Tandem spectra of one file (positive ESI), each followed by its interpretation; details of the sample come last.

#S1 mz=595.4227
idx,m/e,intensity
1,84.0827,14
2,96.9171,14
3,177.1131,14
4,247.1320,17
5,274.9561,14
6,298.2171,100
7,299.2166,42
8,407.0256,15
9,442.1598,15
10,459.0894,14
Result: Best ion formula, uncertain: C40H55N2O2+. This scan alone may not settle the call. Much of the strong signal is not assigned to this ion. tR 397 s.

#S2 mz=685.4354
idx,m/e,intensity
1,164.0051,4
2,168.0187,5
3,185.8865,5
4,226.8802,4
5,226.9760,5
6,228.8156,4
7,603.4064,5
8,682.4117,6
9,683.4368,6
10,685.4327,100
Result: The ion is C42H63NaO4P+. This ion alone may not settle the call. tR 570 s.

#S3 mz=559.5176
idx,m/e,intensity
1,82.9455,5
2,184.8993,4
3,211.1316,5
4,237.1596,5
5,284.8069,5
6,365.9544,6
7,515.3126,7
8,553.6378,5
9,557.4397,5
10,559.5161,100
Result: Best ion formula, uncertain: C34H68N2NaO2+. This ion alone may not settle the call. tR 631 s.

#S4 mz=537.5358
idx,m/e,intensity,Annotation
1,185.8891,4,
2,260.1658,4,
3,270.7010,4,
4,281.2956,18,C18H37N2+
5,282.2779,100,C18H36NO+
6,283.2834,19,
7,299.3030,14,C18H39N2O+
8,300.2244,5,
9,310.3108,9,C20H40NO+
10,371.1586,5,
Result: Best ion formula, uncertain: C34H69N2O2+. Estimated probability 0.57. tR 629 s.
Structure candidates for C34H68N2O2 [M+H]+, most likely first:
- N-[2-(hexadecanoylamino)ethyl]hexadecanamide, CCCCCCCCCCCCCCCC(=O)NCCNC(=O)CCCCCCCCCCCCCCC 0.29
- not listed 0.71

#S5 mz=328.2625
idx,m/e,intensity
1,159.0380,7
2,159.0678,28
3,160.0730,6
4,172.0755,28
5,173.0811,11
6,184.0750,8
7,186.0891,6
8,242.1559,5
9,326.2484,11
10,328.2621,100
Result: The ion is C22H34NO+. This scan alone may not settle the call. tR 474 s.

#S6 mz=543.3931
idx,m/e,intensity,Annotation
1,270.1845,36,C18H24NO+
2,271.1872,10,
3,272.2001,100,C18H26NO+
4,273.2021,31,
5,274.2062,2,
Result: Best ion formula, uncertain: C36H51N2O2+. Estimated probability 0.82. tR 377 s.

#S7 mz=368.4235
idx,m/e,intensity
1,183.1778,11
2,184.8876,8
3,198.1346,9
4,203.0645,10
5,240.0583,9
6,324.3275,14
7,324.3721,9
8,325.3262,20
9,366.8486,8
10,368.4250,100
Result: Best ion formula, uncertain: C25H54N+. This scan alone may not settle the call. tR 587 s.

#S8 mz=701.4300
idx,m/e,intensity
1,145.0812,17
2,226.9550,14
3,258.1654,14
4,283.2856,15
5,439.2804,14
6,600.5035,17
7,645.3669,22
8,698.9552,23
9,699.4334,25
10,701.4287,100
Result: Best ion formula, uncertain: C40H61O10+. This scan alone may not settle the call. Much of the strong signal is not assigned to this ion. tR 653 s.

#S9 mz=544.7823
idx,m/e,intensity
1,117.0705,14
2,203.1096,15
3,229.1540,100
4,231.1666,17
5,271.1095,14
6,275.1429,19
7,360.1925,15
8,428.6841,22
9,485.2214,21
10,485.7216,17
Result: Small ions: 117.0705 C9H9+. tR 266 s.

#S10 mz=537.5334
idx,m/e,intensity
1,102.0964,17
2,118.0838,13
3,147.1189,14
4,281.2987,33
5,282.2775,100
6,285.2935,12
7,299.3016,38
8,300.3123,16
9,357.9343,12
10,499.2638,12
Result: Best ion formula, uncertain: C34H69N2O2+. This scan alone may not settle the call. Much of the strong signal is not assigned to this ion. tR 662 s.

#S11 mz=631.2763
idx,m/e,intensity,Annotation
1,129.1032,13,C6H13N2O+
2,166.0497,11,C8H8NO3+
3,199.1081,20,C9H15N2O3+
4,244.1276,10,C10H18N3O4+
5,245.0943,12,
6,263.1052,100,
7,264.1098,10,
8,351.1684,12,C13H27N4O5S+
9,369.1733,17,
10,631.2737,27,C26H43N6O10S+ (precursor)
Result: Ion C26H43N6O10S+, likely [M+H]+ of C26H42N6O10S; structure open. This scan alone may not settle the call. Estimated probability 0.82. tR 148 s.
Structure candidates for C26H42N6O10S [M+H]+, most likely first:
- CS(=O)CCC(NC(=O)C1CCCN1C(=O)C(CCC(=O)O)NC(=O)C(CCCCN)NC(=O)C1CCC(=O)N1)C(=O)O (in silico) 0.19
- not listed 0.81

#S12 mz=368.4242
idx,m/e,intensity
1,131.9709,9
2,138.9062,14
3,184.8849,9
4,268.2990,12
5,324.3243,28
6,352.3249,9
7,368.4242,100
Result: Best ion formula, uncertain: C25H54N+. tR 547 s.

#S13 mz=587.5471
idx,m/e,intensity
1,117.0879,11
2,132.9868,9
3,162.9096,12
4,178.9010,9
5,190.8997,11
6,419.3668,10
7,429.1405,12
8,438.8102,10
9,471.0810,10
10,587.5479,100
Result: Best ion formula, uncertain: C36H72N2NaO2+. This ion alone may not settle the call. tR 623 s.

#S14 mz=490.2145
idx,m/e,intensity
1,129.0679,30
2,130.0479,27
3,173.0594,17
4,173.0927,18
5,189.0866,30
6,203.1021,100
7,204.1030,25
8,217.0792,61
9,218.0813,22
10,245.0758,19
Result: Unknown. tR 35 s.

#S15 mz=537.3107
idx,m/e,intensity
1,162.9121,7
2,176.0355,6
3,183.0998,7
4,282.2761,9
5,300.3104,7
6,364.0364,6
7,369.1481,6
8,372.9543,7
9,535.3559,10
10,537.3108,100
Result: Best ion formula, uncertain: C31H47NaO4P+. This ion alone may not settle the call. tR 574 s.

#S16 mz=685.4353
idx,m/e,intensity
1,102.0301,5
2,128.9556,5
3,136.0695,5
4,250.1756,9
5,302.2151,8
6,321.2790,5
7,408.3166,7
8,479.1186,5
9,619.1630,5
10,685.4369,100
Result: The ion is C42H63NaO4P+. This ion alone may not settle the call. tR 538 s.

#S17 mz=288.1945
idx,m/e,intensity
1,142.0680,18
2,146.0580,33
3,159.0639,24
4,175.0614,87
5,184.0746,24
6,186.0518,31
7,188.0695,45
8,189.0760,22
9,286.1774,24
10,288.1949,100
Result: Best ion formula, uncertain: C18H26NO2+. Much of the strong signal is not assigned to this ion. tR 406 s.

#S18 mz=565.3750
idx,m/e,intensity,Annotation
1,292.1657,31,C18H23NNaO+
2,293.1685,10,
3,294.1818,100,
4,295.1846,29,
5,295.2402,8,
6,312.1921,11,C18H27NNaO2+
7,333.1958,8,C22H25N2O+
8,342.9474,8,
9,440.0099,11,
10,447.3124,8,
Result: Best ion formula, uncertain: C36H50N2NaO2+. This ion alone may not settle the call. Estimated probability 0.80. tR 379 s.

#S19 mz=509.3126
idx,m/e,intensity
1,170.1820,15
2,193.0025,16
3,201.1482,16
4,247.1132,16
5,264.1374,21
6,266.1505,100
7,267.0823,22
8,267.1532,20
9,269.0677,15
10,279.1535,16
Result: Best ion formula, uncertain: C32H42N2NaO2+. This scan alone may not settle the call. tR 327 s.

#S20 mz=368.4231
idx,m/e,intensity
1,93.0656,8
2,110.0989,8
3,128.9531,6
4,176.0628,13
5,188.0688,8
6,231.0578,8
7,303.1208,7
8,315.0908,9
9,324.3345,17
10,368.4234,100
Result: Best ion formula, uncertain: C25H54N+. This scan alone may not settle the call. tR 715 s.

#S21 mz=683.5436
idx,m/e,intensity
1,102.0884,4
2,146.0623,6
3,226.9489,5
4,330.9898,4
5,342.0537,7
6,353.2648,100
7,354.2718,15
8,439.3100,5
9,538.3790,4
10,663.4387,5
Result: The ion is C38H76NaO8+. This scan alone may not settle the call. Estimated probability 0.93. tR 499 s.

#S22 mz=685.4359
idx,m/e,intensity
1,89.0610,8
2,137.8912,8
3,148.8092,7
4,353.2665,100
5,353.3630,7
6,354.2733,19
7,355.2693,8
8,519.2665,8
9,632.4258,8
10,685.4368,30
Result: Best ion formula, uncertain: C42H63NaO4P+. This ion alone may not settle the call. tR 504 s.

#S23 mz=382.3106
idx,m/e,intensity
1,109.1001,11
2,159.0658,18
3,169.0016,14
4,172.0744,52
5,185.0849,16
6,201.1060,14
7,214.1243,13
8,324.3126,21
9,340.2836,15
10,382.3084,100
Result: Best ion formula, uncertain: C26H40NO+. This scan alone may not settle the call. tR 531 s.

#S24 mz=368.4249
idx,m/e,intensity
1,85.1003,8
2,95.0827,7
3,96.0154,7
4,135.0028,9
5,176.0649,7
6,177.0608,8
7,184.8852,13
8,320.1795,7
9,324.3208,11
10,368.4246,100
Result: Best ion formula, uncertain: C25H54N+. tR 684 s.

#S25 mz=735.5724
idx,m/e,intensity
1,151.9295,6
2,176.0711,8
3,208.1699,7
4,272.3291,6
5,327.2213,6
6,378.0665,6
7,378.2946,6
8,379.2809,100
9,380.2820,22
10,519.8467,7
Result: The ion is C42H80NaO8+. This scan alone may not settle the call. Estimated probability 0.92. tR 515 s.

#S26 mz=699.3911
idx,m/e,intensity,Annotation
1,75.1001,16,
2,129.0548,14,C6H9O3+
3,130.1002,15,
4,169.0455,13,C6H10NaO4+
5,315.1051,19,
6,407.2740,34,C22H40NaO5+
7,408.2839,25,
8,503.2460,25,
9,553.3379,30,C30H49O9+ (C4H11NaO4 lost)
10,699.3929,100,C34H60NaO13+ (precursor)
Result: Ion C34H60NaO13+, likely [M+Na]+ of C34H60O13; structure open. Class: Fatty Acyls. This scan alone may not settle the call. Estimated probability 0.92. tR 437 s.
Structure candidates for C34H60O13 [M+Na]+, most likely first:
- CCCCCCCC=CC(CC(=O)O)OC(=O)CC(CCCCCCC)OC1OC(C)C(O)C(O)C1OC1OC(C)C(O)C(O)C1O (in silico) 0.11
- not listed 0.89

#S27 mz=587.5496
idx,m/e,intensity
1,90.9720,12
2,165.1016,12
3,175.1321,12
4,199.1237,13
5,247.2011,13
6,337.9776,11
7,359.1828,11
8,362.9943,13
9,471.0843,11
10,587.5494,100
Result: Best ion formula, uncertain: C36H72N2NaO2+. This ion alone may not settle the call. tR 655 s.

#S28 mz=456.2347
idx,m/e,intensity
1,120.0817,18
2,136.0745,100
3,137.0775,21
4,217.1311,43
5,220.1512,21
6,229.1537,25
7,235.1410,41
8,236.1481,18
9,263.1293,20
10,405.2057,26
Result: No annotation. tR 260 s.

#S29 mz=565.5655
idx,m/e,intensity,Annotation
1,281.2975,15,
2,282.2785,100,C18H36NO+
3,283.2850,10,
4,299.3049,12,C18H39N2O+
5,309.3272,23,C20H41N2+
6,310.3105,98,C20H40NO+
7,311.3112,23,
8,327.3356,23,C20H43N2O+
9,349.2345,8,
10,363.1738,10,
Result: [M+H]+ of C36H72N2O2; probably N-[2-(hexadecanoylamino)ethyl]octadecanamide, CCCCCCCCCCCCCCCCCC(=O)NCCNC(=O)CCCCCCCCCCCCCCC or a near isomer. Class: Fatty Acyls. Estimated probability 0.74. tR 626 s.
Structure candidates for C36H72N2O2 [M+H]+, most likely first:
- N-[2-(hexadecanoylamino)ethyl]octadecanamide, CCCCCCCCCCCCCCCCCC(=O)NCCNC(=O)CCCCCCCCCCCCCCC 0.74
- not listed 0.26

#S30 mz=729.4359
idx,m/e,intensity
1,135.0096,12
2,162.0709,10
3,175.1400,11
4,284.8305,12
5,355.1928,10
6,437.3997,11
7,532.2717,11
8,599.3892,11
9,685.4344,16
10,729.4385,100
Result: Best ion formula, uncertain: C36H66NaO13+. This scan alone may not settle the call. tR 497 s.

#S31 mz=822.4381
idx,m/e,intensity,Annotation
1,201.1166,25,
2,217.1266,25,
3,244.1290,22,
4,245.1282,58,C14H17N2O2+
5,300.1938,34,
6,360.1912,100,
7,361.1929,22,
8,523.2524,25,
9,524.2727,24,
10,609.3430,21,
Result: Ion C42H60N7O10+, likely [M+H]+ of C42H59N7O10; structure open. This scan alone may not settle the call. Estimated probability 0.80. tR 262 s.
Structure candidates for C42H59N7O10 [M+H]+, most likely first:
- CC(C)CC(NC(=O)C(N)CO)C(=O)NC(C(=O)NC(Cc1ccc(O)cc1)C(=O)N1CCCC1C(=O)NC(Cc1ccccc1)C(=O)N1CCCC1C(=O)O)C(C)C (in silico) 0.08
- CCC(C)C(NC(=O)C(N)CO)C(=O)NC(C(=O)NC(Cc1ccc(O)cc1)C(=O)N1CCCC1C(=O)NC(Cc1ccccc1)C(=O)N1CCCC1C(=O)O)C(C)C (in silico) 0.03
- not listed 0.89

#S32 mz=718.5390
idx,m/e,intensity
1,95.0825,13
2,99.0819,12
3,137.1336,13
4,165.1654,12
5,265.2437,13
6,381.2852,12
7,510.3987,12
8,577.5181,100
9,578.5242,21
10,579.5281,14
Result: The ion is C39H77NO8P+. tR 591 s.

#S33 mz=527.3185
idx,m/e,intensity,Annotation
1,169.0462,10,C6H10NaO4+
2,187.0540,15,
3,211.1287,53,C10H20NaO3+
4,227.0964,8,
5,357.1876,38,
6,358.1882,15,
7,381.2577,69,C20H38NaO5+ (C6H10O4 lost)
8,382.2641,20,
9,438.6595,8,
10,527.3190,100,C26H48NaO9+ (precursor)
Result: Tentatively Rha-C10-C10, CCCCCCCC(CC(=O)O)OC(=O)CC(CCCCCCC)OC1OC(C)C(O)C(O)C1O or a related isomer (C26H48O9, [M+Na]+). Estimated probability 0.53. tR 444 s.
Structure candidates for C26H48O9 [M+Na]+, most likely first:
- Rha-C10-C10, CCCCCCCC(CC(=O)O)OC(=O)CC(CCCCCCC)OC1OC(C)C(O)C(O)C1O 0.53
- CC1OC(OCCCCCCCCCC(=O)OCCCCCCCCCC(=O)O)C(O)C(O)C1O 0.08
- CCCCCCCCC(OC(=O)CC(CCCCCCC)OC1OC(C)C(O)C(O)C1O)C(=O)O 0.06
- not listed 0.33

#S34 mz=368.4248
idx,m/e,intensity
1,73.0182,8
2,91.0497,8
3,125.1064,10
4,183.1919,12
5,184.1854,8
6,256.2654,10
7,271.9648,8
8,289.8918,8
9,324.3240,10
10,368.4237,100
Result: Best ion formula, uncertain: C25H54N+. tR 618 s.

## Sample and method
Organism or sample type: Pseudomonas aeruginosa
Instrument: maXis
Preparation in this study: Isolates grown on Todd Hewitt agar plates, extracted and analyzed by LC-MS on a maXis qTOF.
Medium: Todd Hewitt agar
Material: clinical isolate from cystic fibrosis patient
Project: CF Strains Todd Hewitt Agar
Keywords: Cystic fibrosis, bacterial isolates
